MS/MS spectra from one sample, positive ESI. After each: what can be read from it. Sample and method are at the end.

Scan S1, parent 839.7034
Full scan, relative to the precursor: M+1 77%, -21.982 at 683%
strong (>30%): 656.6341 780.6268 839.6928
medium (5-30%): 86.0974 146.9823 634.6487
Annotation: Tentative composition C47H97N2NaO6P+. Eluted at 838 s. CE 25.

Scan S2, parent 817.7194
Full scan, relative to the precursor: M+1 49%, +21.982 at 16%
strong (>30%): 184.0741 [C5H15NO4P+]
weak (<5%): 86.0974 [C5H12N+]
Annotation: Ion C47H98N2O6P+, likely [M+H]+ of C47H97N2O6P; structure open. Likely class: Sphingolipids. Confidence 0.89. Eluted at 840 s. CE 25.

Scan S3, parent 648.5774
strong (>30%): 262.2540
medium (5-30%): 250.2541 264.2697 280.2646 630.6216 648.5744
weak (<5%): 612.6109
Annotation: Tentative composition C39H79NNaO2S+. Another ion of the same compound would help confirm this. The spectrum may be mixed. Eluted at 840 s. CE 25.

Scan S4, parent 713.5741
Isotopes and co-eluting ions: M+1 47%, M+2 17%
strong (>30%): 713.5721 [C43H78NaO6+ (precursor)]
medium (5-30%): 88.1130 457.3304 575.5056 [C35H68NaO4+] 597.4887 [C37H66NaO4+]
weak (<5%): 81.0709 [C6H9+] 83.0864 [C6H11+] 95.0865 [C7H11+] 99.0814 [C6H11O+] 109.1022 [C8H13+] 123.1177 [C9H15+] 409.3336 411.3479 [C23H48NaO4+] 431.3147 433.3306 [C25H46NaO4+] 435.3488 603.5421 [C39H71O4+] 625.5187
Annotation: The ion is C43H78NaO6+. Likely class: Glycerolipids. Confidence 0.97. Eluted at 842 s. CE 25.

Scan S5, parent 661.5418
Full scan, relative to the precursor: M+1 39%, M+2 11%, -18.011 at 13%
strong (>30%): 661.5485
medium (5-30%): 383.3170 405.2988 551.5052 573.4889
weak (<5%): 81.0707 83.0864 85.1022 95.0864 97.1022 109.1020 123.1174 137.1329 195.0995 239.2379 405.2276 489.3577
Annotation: Low-mass fragments fit 109.1020 C8H13+, 97.1022 C7H13+, 95.0864 C7H11+, 85.1022 C6H13+, 83.0864 C6H11+, 81.0707 C6H9+. Eluted at 843 s. CE 25.

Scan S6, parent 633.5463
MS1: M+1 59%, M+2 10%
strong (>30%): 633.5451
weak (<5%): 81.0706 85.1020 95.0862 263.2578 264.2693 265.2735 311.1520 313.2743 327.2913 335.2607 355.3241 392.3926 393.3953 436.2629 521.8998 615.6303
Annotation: Low-mass fragments fit 95.0862 C7H11+, 85.1020 C6H13+, 81.0706 C6H9+. Eluted at 844 s. CE 25.

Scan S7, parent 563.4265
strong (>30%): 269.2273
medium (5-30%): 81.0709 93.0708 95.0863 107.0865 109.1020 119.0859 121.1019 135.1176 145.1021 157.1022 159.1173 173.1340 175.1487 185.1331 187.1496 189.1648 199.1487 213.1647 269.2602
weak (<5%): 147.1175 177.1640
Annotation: Low-mass fragments fit 173.1340 C13H17+, 157.1022 C12H13+, 145.1021 C11H13+, 135.1176 C10H15+, 119.0859 C9H11+, 109.1020 C8H13+, 107.0865 C8H11+, 95.0863 C7H11+, 93.0708 C7H9+, 81.0709 C6H9+. The spectrum may be mixed. Eluted at 846 s. CE 25.

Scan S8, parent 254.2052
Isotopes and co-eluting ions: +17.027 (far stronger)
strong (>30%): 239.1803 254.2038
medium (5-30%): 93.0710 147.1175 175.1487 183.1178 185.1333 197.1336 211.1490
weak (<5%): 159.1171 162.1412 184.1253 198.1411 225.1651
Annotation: Unknown. Eluted at 846 s. CE 25.

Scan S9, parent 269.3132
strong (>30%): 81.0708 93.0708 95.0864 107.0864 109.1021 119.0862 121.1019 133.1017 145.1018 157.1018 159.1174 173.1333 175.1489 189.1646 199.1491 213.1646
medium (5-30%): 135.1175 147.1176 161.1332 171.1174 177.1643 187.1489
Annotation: Not annotated. The spectrum may be mixed. Eluted at 846 s. CE 25.

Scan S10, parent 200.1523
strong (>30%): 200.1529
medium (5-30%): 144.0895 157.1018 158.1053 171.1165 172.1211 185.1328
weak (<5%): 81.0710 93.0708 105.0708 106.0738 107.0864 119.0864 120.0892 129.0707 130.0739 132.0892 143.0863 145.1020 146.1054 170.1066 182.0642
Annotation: Losses from the precursor: C2H4 to 172.1211, C3H6 to 158.1053, C4H8 to 144.0895. Eluted at 846 s. CE 25.

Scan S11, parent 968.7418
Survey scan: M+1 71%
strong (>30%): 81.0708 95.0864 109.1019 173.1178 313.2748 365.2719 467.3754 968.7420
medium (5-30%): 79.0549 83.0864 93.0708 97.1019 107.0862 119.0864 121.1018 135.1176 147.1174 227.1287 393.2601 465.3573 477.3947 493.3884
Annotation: Low-mass fragments fit 147.1174 C11H15+, 135.1176 C10H15+, 119.0864 C9H11+, 109.1019 C8H13+, 107.0862 C8H11+, 97.1019 C7H13+, 95.0864 C7H11+, 93.0708 C7H9+, 83.0864 C6H11+, 81.0708 C6H9+, 79.0549 C6H7+. Eluted at 847 s. CE 25.

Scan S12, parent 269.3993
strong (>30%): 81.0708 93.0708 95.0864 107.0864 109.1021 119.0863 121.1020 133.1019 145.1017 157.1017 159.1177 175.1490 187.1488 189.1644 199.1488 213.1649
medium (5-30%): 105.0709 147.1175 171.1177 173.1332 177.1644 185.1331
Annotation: Not annotated. The spectrum may be mixed. Eluted at 847 s. CE 25.

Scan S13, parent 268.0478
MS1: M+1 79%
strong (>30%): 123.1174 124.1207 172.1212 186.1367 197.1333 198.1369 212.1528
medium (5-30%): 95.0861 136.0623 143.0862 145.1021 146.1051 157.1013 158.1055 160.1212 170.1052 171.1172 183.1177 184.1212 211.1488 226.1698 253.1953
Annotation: Not annotated. Eluted at 848 s. CE 25.

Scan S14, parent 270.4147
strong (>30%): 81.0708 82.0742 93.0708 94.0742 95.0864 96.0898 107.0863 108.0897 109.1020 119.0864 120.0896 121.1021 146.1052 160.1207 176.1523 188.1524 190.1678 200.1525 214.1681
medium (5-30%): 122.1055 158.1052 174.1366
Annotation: No confident match or formula. The spectrum may be mixed. Eluted at 848 s. CE 25.

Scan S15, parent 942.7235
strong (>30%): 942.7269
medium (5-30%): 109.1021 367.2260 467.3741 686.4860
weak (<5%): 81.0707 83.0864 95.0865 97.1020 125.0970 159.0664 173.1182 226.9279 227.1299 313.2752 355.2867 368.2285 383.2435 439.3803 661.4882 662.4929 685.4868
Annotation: Low-mass fragments fit 125.0970 C8H13O+, 109.1021 C8H13+, 97.1020 C7H13+, 95.0865 C7H11+, 83.0864 C6H11+, 81.0707 C6H9+. Eluted at 848 s. CE 25.

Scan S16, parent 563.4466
strong (>30%): 563.4455 [C36H60NaO3+ (precursor)]
medium (5-30%): 269.2273
weak (<5%): 81.0708 [C6H9+] 93.0706 [C7H9+] 95.0863 [C7H11+] 107.0863 [C8H11+] 119.0863 [C9H11+] 121.1019 133.1020 [C10H13+] 140.8561 145.1020 [C11H13+] 147.1175 [C11H15+] 159.1179 [C12H15+] 161.1329 [C12H17+] 163.1495 [C12H19+] 173.1339 [C13H17+] 175.1491 [C13H19+] 177.1652 [C13H21+] 187.1499 [C14H19+] 199.1497 [C15H19+] 213.1651 [C16H21+] 307.2040
Annotation: Tentative composition C36H60NaO3+. Another ion of the same compound would help confirm this. Confidence 0.87. The spectrum may be mixed. Eluted at 848 s. CE 25.

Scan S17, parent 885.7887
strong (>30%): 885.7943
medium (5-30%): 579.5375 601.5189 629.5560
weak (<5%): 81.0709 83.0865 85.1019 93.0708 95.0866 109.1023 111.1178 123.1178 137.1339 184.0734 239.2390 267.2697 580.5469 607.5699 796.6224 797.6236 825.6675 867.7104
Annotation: The ion is C55H106NaO6+. Eluted at 848 s. CE 25.

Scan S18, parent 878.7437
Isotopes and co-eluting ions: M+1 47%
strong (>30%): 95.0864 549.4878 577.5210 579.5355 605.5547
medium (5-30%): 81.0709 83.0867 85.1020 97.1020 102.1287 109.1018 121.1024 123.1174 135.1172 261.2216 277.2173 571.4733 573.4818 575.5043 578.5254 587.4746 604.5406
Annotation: Low-mass fragments fit 123.1174 C9H15+, 109.1018 C8H13+, 102.1287 C6H16N+, 97.1020 C7H13+, 95.0864 C7H11+, 85.1020 C6H13+, 83.0867 C6H11+, 81.0709 C6H9+. Eluted at 849 s. CE 25.

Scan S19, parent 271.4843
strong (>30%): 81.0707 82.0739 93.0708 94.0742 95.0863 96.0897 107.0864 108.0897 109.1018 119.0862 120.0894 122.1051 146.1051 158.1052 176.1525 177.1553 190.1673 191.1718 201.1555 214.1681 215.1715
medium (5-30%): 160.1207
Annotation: No confident match or formula. The spectrum may be mixed. Eluted at 849 s. CE 25.

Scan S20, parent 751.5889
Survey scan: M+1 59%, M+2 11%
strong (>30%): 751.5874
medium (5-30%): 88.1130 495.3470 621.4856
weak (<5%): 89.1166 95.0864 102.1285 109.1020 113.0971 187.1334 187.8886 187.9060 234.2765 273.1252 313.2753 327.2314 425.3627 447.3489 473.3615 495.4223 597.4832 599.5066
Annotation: Tentative composition C46H80NaO6+. Another ion of the same compound would help confirm this. Eluted at 853 s. CE 25.

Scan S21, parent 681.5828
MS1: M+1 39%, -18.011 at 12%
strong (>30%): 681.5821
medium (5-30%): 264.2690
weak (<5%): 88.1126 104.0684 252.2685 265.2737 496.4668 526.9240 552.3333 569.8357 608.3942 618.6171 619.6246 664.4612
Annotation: Tentative composition C43H78NaO4+. Another ion of the same compound would help confirm this. Eluted at 853 s. CE 25.

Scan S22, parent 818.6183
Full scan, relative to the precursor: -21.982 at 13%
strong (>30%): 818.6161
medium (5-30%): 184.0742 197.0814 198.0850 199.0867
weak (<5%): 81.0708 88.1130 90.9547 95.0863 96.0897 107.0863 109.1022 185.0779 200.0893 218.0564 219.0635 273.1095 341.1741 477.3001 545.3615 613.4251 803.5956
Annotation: Low-mass fragments fit 109.1022 C8H13+, 107.0863 C8H11+, 95.0863 C7H11+, 88.1130 C5H14N+, 81.0708 C6H9+. Eluted at 853 s. CE 25.

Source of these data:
Acquired on: Thermo Q Exactive Plus Orbitrap
Sample: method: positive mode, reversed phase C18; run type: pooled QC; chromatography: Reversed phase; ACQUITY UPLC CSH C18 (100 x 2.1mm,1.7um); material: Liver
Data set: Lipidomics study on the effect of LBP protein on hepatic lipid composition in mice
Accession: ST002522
